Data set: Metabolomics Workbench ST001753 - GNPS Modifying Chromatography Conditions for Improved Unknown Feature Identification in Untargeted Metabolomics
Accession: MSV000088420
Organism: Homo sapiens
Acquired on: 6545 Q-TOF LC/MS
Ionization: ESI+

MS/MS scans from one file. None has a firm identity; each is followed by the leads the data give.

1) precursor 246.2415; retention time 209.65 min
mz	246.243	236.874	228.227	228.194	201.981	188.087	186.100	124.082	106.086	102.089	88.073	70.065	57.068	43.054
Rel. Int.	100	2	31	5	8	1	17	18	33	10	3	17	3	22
Fragments with one fitting formula: 106.086 C4H12NO2+, 57.068 C4H9+, 43.054 C3H7+.

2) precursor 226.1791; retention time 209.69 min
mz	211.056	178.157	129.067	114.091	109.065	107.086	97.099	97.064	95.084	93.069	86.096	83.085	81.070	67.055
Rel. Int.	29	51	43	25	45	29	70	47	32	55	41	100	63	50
Ion formula probably C13H24NO2+. Estimated probability 0.61.
Peak assignments: 67.055 C5H7+ (C8H17NO2 lost); 81.070 C6H9+ (C7H15NO2 lost); 83.085 C6H11+ (C7H13NO2 lost); 86.096 C5H12N+ (C8H12O2 lost); 93.069 C7H9+ (C6H15NO2 lost); 97.064 C6H9O+ (C7H15NO lost); 97.099 C7H13+ (C6H11NO2 lost); 107.086 C8H11+ (C5H13NO2 lost); 109.065 C7H9O+ (C6H15NO lost); 114.091 C6H12NO+ (C7H12O lost)

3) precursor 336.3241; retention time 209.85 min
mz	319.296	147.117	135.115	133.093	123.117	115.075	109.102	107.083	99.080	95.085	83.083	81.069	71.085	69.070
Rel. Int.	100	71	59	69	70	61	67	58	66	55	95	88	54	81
Ion formula probably C22H42NO+. Estimated probability 0.80.
Peak assignments: 69.070 C5H9+; 71.085 C5H11+; 81.069 C6H9+; 95.085 C7H11+; 99.080 C6H11O+; 109.102 C8H13+; 123.117 C9H15+; 147.117 C11H15+ (C11H27NO lost)
